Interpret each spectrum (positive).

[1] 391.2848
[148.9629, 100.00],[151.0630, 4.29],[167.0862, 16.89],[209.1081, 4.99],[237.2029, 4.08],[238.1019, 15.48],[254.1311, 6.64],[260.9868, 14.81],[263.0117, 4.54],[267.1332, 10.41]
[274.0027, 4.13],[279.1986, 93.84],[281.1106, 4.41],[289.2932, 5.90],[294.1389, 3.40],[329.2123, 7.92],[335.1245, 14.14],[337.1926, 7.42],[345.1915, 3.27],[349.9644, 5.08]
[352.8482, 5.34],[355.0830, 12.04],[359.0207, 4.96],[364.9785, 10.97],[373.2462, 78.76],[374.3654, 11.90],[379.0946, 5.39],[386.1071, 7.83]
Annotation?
Ion formula probably C24H39O4+. Much of the strong signal is not assigned to this ion. It comes off at 632 s.

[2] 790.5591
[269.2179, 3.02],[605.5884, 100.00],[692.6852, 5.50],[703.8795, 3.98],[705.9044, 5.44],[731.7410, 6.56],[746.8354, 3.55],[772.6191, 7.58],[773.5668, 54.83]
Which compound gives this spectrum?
Ion formula probably C42H81NO10P+. (p = 0.53). It comes off at 897 s.
Peak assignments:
605.5884 C40H77O3+

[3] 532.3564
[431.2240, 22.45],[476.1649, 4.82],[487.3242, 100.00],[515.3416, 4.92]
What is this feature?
Candidate ion formulas, none certain: C38H46NO+ 0.13. It comes off at 855 s.

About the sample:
Sample origin: Homo sapiens
Mass spectrometer: LTQ Orbitrap Velos
This injection: extract: MPLEx chloroform/methanol, organic phase (lipids); strain: Calu-3; method: lipidomics LC-MS/MS, positive mode, C18 column, LTQ Orbitrap Velos; material: cultured lung cells, lipid extract; treatment: mock infection; time: 12 h
Dataset: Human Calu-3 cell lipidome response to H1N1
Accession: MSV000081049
